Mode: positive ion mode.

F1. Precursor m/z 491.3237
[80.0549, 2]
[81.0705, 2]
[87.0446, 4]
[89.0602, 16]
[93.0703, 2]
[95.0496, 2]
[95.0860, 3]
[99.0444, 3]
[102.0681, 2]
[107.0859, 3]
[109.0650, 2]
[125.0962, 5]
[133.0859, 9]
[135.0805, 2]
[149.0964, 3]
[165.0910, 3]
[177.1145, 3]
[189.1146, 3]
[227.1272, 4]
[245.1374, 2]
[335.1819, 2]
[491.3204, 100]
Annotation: Fragments with one fitting formula: 107.0859 C8H11+, 95.0860 C7H11+, 95.0496 C6H7O+, 93.0703 C7H9+, 89.0602 C4H9O2+, 87.0446 C4H7O2+, 81.0705 C6H9+. No confident formula. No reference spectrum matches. Retention time: 3.7 min.

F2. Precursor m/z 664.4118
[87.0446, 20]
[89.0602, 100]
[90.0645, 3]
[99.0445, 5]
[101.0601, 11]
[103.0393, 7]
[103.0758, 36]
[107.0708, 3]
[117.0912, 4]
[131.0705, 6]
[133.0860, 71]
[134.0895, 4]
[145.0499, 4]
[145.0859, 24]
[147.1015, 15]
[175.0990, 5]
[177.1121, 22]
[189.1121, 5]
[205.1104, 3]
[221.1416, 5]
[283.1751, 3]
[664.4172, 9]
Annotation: C29H62NO15+; most likely C29H58O15 as [M+NH4]+. No structure assigned. Retention time: 2.8 min.
Structure candidates for C29H58O15 [M+NH4]+, most likely first: CCOC(=O)CCOCCOCCOCCOCCOCCOCCOCCOCCOCCOCCOCCOCCO: 48%; OCCOCCOCCOCCOCCOCCOCCOCCOCCOCCOCCOCCOCCOCC1CO1: 6%; CC1(C)OCC(COCOCCOCCOCCOCCOCCOCCOCCOCCOCCOCCOCCO)O1: 4%; something else: 42%
Assigned peaks: 87.0446 C4H7O2+; 89.0602 C4H9O2+; 99.0445 C5H7O2+; 101.0601 C5H9O2+; 103.0393 C4H7O3+; 103.0758 C5H11O2+; 117.0912 C6H13O2+; 131.0705 C6H11O3+; 145.0499 C6H9O4+; 145.0859 C7H13O3+; 147.1015 C7H15O3+; 189.1121 C9H17O4+; 664.4172 C29H62NO15+ precursor

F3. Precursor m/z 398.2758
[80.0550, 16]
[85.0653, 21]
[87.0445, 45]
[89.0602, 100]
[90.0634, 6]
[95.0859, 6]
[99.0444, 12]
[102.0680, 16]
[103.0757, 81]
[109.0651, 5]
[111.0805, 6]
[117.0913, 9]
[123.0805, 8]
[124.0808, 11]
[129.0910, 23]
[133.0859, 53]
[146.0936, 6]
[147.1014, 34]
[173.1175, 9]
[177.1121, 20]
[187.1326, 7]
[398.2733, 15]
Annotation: [M+NH4]+ of C18H36O8; best candidate, uncertain: C=CCOCCOCCOCCOCCOCCOCCOCCOC. Likely class: Organooxygen compounds. Retention time: 3.1 min.
Structure candidates for C18H36O8 [M+NH4]+, most likely first: C=CCOCCOCCOCCOCCOCCOCCOCCOC: 64%; something else: 36%
Assigned peaks: 85.0653 C5H9O+; 87.0445 C4H7O2+; 89.0602 C4H9O2+; 95.0859 C7H11+; 99.0444 C5H7O2+; 103.0757 C5H11O2+; 109.0651 C7H9O+; 111.0805 C7H11O+; 117.0913 C6H13O2+; 123.0805 C8H11O+; 129.0910 C7H13O2+; 147.1014 C7H15O3+; 173.1175 C9H17O3+; 187.1326 C10H19O3+; 398.2733 C18H40NO8+ precursor

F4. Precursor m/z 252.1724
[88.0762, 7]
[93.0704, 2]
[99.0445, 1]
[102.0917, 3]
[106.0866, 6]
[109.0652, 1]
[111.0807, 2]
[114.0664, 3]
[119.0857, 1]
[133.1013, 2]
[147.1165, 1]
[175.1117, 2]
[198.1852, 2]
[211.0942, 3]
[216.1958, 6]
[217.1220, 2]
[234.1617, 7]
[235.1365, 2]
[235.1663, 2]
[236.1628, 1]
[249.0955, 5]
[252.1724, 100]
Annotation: Precursor loses H2O to 234.1617, HCl to 216.1958. Fragments with one fitting formula: 147.1165 C11H15+, 119.0857 C9H11+, 106.0866 C4H12NO2+, 99.0445 C5H7O2+, 93.0704 C7H9+, 88.0762 C4H10NO+. No confident formula. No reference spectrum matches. Retention time: 2.8 min.

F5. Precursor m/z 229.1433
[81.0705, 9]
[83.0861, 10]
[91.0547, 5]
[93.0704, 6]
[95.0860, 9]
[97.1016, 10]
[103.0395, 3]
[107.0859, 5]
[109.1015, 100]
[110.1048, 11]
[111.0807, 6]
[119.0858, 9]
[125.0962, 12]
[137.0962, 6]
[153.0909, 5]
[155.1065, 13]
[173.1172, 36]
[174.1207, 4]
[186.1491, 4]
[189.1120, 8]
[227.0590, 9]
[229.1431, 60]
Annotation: C12H21O4+; most likely C12H20O4 as [M+H]+. No structure assigned. Retention time: 2.8 min.
Assigned peaks: 81.0705 C6H9+; 83.0861 C6H11+; 91.0547 C7H7+; 93.0704 C7H9+; 95.0860 C7H11+; 97.1016 C7H13+; 107.0859 C8H11+; 109.1015 C8H13+; 111.0807 C7H11O+; 119.0858 C9H11+; 125.0962 C8H13O+; 137.0962 C9H13O+ (C3H8O3 lost); 153.0909 C9H13O2+ (C3H8O2 lost); 155.1065 C9H15O2+ (C3H6O2 lost); 173.1172 C9H17O3+ (C3H4O lost); 189.1120 C9H17O4+ (C3H4 lost); 229.1431 C12H21O4+ precursor

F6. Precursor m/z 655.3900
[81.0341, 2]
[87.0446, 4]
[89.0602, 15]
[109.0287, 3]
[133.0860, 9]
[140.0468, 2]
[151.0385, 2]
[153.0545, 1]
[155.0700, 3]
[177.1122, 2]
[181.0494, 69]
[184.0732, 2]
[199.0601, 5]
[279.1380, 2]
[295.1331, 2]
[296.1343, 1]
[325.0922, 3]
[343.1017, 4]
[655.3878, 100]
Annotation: Tentative composition C29H60NaO14+. This ion alone may not settle the call. Retention time: 3.0 min.
Assigned peaks: 87.0446 C4H7O2+; 89.0602 C4H9O2+; 109.0287 C6H5O2+; 155.0700 C8H11O3+; 181.0494 C9H9O4+; 199.0601 C9H11O5+; 655.3878 C29H60NaO14+ precursor

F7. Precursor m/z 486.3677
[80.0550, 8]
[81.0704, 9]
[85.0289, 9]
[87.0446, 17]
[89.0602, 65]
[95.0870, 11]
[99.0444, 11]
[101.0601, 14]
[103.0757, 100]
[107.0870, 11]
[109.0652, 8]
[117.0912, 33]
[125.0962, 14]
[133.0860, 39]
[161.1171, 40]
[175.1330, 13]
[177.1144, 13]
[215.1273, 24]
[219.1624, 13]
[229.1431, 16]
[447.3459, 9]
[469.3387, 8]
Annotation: Fragments with one fitting formula: 109.0652 C7H9O+, 89.0602 C4H9O2+, 87.0446 C4H7O2+, 85.0289 C4H5O2+, 81.0704 C6H9+. No confident formula. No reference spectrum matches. Retention time: 3.7 min.

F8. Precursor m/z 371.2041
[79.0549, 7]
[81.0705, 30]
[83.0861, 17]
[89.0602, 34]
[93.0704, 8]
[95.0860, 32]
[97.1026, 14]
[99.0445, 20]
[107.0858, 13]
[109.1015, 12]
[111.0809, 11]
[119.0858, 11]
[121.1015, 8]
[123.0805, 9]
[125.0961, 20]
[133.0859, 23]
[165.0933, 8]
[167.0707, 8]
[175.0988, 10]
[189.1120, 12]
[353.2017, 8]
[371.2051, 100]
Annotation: Fragments with one fitting formula: 121.1015 C9H13+, 119.0858 C9H11+, 111.0809 C7H11O+, 109.1015 C8H13+, 107.0858 C8H11+, 99.0445 C5H7O2+, 95.0860 C7H11+, 93.0704 C7H9+, 89.0602 C4H9O2+, 83.0861 C6H11+, 81.0705 C6H9+, 79.0549 C6H7+. Tentative formulas, best first: C19H31O7+ 0.13; C17H32NaO7+ 0.10. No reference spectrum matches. Retention time: 3.8 min.

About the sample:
Species: Homo sapiens
Instrument: Q Exactive
Preparation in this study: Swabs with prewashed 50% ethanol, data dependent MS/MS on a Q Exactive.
Material: skin or object surface swab
Extract: 50% ethanol swab
Project: MS Group 4 Person 4.1 through 4.4
